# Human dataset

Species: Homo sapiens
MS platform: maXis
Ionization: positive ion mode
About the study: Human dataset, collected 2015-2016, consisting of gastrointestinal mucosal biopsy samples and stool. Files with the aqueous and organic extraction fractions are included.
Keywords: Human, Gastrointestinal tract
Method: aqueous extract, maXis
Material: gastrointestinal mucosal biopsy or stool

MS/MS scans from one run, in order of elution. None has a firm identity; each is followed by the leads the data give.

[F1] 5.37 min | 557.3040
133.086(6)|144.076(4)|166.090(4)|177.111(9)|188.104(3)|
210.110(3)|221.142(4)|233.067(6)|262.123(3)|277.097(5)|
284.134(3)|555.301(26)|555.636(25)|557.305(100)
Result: Best ion formula, uncertain: C30H46NaO8+.

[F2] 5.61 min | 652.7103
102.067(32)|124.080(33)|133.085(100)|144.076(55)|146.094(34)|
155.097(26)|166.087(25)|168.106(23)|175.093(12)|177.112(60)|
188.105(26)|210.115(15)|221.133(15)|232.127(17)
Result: By mass alone: 144.076 C5H10N3O2+.

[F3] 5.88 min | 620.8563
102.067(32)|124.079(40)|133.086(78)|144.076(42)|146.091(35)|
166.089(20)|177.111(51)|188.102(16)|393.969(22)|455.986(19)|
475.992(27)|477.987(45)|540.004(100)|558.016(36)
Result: Likely inorganic or metal-containing ion. A better scan would help confirm this. (p = 0.78)

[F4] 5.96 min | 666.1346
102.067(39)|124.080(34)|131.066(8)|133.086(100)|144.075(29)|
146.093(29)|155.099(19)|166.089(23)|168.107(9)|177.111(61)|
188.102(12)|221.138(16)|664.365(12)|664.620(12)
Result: By mass alone: 144.075 C5H10N3O2+.

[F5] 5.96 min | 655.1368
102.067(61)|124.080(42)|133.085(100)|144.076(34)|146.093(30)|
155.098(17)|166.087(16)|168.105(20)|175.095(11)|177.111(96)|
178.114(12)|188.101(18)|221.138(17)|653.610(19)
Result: No confident match or formula.

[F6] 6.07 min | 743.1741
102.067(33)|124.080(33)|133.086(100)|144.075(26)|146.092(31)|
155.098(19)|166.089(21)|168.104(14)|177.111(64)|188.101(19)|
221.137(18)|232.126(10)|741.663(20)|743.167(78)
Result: By mass alone: 144.075 C5H10N3O2+.

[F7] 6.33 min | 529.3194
102.067(63)|124.080(72)|131.062(14)|133.085(100) <C6H13O3+>|144.075(22)|
146.092(34)|152.058(19)|166.089(16)|168.105(13)|174.071(27)|
177.112(63)|196.085(12)|221.137(12) <C10H21O5+>|393.211(11)
Result: Best ion formula, uncertain: C24H49O12+. Another ion of the same compound would help confirm this. (p = 0.68)

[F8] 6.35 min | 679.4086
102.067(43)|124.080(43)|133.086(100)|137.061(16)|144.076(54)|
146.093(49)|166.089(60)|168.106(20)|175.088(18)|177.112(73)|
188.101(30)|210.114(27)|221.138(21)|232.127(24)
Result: Best ion formula, uncertain: C30H63O16+. A better scan would help confirm this. Some main peaks are unassigned, so the spectrum may be mixed.
